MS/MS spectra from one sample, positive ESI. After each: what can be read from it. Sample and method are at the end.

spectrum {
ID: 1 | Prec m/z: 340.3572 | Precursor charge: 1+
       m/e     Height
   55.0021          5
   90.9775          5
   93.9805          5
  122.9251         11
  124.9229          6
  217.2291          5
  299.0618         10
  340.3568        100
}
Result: The ion is C22H46NO+. A better scan would help confirm this. RT 29.3 min. Energy setting: 30.

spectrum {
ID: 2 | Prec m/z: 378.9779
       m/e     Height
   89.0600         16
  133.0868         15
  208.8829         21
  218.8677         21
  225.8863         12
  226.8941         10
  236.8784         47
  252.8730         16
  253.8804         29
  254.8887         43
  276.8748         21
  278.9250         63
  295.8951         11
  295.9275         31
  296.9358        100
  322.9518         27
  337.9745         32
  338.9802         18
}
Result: Reads as inorganic or metal-containing ion. (p = 0.80) The spectrum may be mixed. RT 29.5 min. Energy setting: 30.

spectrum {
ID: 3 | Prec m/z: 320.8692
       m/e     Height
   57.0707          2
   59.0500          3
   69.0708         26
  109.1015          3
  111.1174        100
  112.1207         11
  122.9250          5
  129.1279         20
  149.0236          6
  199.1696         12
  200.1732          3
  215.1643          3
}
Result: No annotation. The spectrum may be mixed. RT 29.4 min. Energy setting: 30.

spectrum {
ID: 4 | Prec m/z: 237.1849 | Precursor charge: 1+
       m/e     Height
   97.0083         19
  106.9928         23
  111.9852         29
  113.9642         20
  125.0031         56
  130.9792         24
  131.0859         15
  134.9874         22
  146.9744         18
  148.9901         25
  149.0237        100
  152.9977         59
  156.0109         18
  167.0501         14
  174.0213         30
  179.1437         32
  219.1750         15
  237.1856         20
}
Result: Best ion formula, uncertain: C15H25O2+. The call may need more than this one scan. Much of the strong signal is not assigned to this ion. The spectrum may be mixed. RT 29.7 min. Energy setting: 30.

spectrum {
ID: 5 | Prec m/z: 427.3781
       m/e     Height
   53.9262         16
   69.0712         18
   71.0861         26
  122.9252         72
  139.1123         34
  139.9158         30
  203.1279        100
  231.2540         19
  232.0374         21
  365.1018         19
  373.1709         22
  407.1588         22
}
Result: The ion is C26H51O4+. Much of the strong signal is not assigned to this ion. RT 29.9 min. Energy setting: 30.

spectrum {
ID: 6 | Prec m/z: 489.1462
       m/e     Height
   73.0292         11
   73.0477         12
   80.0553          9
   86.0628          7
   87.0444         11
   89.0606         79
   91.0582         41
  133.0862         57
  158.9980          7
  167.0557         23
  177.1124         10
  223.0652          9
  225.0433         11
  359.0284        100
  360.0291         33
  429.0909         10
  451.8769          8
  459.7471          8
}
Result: Probably not a sample metabolite as such: magnesium adduct ion, MgC16H32NO12Cl+. (p = 0.62). RT 29.3 min. Energy setting: 30.

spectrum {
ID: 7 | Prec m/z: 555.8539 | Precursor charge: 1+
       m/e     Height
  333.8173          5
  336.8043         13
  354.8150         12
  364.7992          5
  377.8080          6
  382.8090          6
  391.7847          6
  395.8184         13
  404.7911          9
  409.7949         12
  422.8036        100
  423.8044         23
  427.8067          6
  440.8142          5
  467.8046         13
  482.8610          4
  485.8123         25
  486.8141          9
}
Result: Reads as inorganic or metal-containing ion. (p = 0.80). RT 29.7 min. Energy setting: 30.

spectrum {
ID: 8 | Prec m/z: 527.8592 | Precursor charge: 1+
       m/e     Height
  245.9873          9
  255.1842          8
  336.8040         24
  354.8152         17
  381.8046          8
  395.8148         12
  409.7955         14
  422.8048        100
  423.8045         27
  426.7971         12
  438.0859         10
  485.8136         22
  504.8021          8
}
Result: Reads as inorganic or metal-containing ion. (p = 0.80). RT 29.7 min. Energy setting: 30.

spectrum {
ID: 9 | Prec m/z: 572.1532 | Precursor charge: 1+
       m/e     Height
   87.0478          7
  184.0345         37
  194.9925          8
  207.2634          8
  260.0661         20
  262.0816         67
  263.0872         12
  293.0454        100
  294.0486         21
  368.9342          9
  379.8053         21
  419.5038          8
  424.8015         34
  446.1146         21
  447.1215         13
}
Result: Best ion formula, uncertain: C36H30NS3+. (p = 0.65). RT 29.3 min. Energy setting: 30.
Peaks: 447.1215 C33H19S+; 293.0454 C18H13S2+; 262.0816 C18H14S+•; 260.0661 C18H12S+•; 184.0345 C12H8S+•
Candidates for C36H26S3 [M+NH4]+, with the chance of each: c1ccc(Sc2ccc(-c3ccc(Sc4ccc(-c5ccc(Sc6ccccc6)cc5)cc4)cc3)cc2)cc1: 0.48; other: 0.52

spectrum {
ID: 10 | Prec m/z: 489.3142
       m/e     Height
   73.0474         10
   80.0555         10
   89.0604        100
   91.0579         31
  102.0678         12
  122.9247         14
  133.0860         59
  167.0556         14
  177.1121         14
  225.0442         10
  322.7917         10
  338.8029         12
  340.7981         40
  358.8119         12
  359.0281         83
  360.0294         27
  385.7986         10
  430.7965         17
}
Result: No annotation. The spectrum may be mixed. RT 29.3 min. Energy setting: 30.

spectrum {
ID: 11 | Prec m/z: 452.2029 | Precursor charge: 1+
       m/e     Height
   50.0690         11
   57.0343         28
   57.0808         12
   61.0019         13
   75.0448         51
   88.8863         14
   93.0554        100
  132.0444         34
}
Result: Likely formula C21H26N2O8 ([M+NH4]+, ion C21H30N3O8+). Likely class: Benzene and substituted derivatives. A better scan would help confirm this. (p = 0.88). RT 30.0 min. Energy setting: 30.
Peaks: 132.0444 C8H6NO+; 93.0554 C3H9O3+; 75.0448 C3H7O2+; 57.0343 C3H5O+
Candidates for C21H26N2O8 [M+NH4]+, with the chance of each: O=C(Nc1ccc(Cc2ccc(NC(=O)OCC(O)CO)cc2)cc1)OCC(O)CO (in silico): 0.17; O=C(Nc1ccc(Cc2ccc(NC(=O)OC(CO)CO)cc2)cc1)OC(CO)CO: 0.05; other: 0.78

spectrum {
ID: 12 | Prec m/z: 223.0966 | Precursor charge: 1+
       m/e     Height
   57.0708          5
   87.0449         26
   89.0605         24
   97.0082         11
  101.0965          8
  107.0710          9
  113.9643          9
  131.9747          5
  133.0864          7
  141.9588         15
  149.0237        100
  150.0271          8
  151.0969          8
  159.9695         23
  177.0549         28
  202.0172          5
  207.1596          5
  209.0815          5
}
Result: [M+H]+ of C12H14O4, probably Diethyl phthalate, CCOC(=O)c1ccccc1C(=O)OCC. Likely class: Benzene and substituted derivatives. (p = 0.84). RT 29.8 min. Energy setting: 30.
Peaks: 209.0815 C11H13O4+ (CH2 lost); 177.0549 C10H9O3+ (C2H6O lost); 149.0237 C8H5O3+ (C4H10O lost); 107.0710 C4H11O3+; 89.0605 C4H9O2+; 87.0449 C4H7O2+; 57.0708 C4H9+
Candidates for C12H14O4 [M+H]+, with the chance of each: Diethyl phthalate, CCOC(=O)c1ccccc1C(=O)OCC: 0.84; other: 0.16

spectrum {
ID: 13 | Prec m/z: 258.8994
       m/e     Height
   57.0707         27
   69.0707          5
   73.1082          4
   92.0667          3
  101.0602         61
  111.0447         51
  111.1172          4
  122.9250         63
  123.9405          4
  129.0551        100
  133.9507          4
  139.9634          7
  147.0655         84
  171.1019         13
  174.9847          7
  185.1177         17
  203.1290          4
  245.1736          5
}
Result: Unassigned. The spectrum may be mixed. RT 29.7 min. Energy setting: 30.

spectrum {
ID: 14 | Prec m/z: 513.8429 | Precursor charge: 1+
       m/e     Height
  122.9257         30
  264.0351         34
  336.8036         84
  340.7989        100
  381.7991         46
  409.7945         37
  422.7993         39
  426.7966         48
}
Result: Reads as inorganic or metal-containing ion. (p = 0.65). RT 29.7 min. Energy setting: 30.

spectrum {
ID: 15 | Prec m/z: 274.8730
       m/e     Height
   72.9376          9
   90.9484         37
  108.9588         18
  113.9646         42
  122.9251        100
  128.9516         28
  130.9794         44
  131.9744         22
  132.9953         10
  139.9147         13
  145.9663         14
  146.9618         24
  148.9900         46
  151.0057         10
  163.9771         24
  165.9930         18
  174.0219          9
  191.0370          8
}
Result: Reads as inorganic or metal-containing ion. (p = 0.80) The spectrum may be mixed. RT 29.6 min. Energy setting: 30.

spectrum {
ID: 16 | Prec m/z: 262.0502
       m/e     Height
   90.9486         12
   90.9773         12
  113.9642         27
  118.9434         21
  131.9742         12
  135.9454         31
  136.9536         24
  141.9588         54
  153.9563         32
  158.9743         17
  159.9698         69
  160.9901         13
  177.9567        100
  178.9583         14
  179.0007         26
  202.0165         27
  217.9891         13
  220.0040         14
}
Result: Reads as inorganic or metal-containing ion. (p = 0.80). RT 29.6 min. Energy setting: 30.

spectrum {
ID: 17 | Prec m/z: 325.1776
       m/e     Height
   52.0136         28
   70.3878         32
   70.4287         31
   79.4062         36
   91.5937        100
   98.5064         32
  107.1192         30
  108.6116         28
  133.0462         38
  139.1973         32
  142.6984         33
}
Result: The ion is C16H30KO4+. Another ion of the same compound would help confirm this. Much of the strong signal is not assigned to this ion. RT 29.8 min. Energy setting: 30.

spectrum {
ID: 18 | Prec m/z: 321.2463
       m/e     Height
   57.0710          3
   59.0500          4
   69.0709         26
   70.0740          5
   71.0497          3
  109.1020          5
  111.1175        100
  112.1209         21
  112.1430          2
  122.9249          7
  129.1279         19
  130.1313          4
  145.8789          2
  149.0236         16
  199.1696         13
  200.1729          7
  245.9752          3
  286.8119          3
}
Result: Likely formula C16H30O5 ([M+NH4]+, ion C16H34NO5+). The selected precursor is its M+1 isotope peak. (p = 0.89) The spectrum may be mixed. RT 30.1 min. Energy setting: 30.

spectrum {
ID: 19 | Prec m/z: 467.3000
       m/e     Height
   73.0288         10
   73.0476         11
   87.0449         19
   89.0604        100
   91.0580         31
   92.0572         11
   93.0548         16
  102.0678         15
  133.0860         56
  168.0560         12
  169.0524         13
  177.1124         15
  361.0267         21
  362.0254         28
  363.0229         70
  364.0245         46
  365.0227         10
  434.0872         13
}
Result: Unknown. The spectrum may be mixed. RT 29.3 min. Energy setting: 30.

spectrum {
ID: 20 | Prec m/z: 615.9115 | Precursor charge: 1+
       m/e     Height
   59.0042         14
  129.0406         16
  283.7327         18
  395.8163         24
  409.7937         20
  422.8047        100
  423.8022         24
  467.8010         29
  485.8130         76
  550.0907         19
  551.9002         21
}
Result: Reads as inorganic or metal-containing ion. (p = 0.80). RT 29.7 min. Energy setting: 30.

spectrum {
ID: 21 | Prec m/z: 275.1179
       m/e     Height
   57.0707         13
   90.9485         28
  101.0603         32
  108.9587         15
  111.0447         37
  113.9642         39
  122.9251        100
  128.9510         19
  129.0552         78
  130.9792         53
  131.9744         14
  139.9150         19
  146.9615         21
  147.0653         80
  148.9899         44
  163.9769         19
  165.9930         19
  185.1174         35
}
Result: Probably not a sample metabolite as such: iron adduct ion, FeC12H24N2Na+. (p = 0.88) The spectrum may be mixed. RT 29.9 min. Energy setting: 30.

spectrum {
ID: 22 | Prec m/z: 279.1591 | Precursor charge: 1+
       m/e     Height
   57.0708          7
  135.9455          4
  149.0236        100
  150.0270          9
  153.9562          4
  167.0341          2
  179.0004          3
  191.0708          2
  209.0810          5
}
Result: Tentatively Dibutyl phthalate, CCCCOC(=O)c1ccccc1C(=O)OCCCC or a related isomer (C16H22O4, [M+H]+). (p = 0.55). RT 29.8 min. Energy setting: 30.
Peaks: 209.0810 C11H13O4+ (C5H10 lost); 149.0236 C8H5O3+; 57.0708 C4H9+
Candidates for C16H22O4 [M+H]+, with the chance of each: Dibutyl phthalate, CCCCOC(=O)c1ccccc1C(=O)OCCCC: 0.55; Diisobutyl phthalate, CC(C)COC(=O)c1ccccc1C(=O)OCC(C)C: 0.11; other: 0.34

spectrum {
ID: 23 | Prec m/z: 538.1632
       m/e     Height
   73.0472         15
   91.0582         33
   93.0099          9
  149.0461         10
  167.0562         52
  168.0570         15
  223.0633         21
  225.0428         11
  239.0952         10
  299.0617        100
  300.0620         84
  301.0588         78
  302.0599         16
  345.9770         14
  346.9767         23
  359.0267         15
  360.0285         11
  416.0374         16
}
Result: Reads as siloxane background ion. (p = 0.95). RT 29.5 min. Energy setting: 30.

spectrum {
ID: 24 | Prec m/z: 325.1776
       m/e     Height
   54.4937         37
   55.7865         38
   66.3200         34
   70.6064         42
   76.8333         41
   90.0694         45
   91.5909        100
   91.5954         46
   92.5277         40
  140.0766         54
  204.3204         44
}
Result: The ion is C16H30KO4+. Another ion of the same compound would help confirm this. Much of the strong signal is not assigned to this ion. RT 30.1 min. Energy setting: 30.

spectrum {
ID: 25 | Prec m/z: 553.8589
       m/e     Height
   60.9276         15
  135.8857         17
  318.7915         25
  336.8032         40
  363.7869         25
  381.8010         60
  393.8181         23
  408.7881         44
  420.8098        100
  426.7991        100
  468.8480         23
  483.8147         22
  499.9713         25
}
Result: Reads as inorganic or metal-containing ion. (p = 0.80). RT 29.7 min. Energy setting: 30.

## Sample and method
Study organism: Reticulitermes speratus
Acquired on: Q Exactive
Sample: tissue: King food; isolate: KF_MT548; organism: Reticulitermes speratus
Accession: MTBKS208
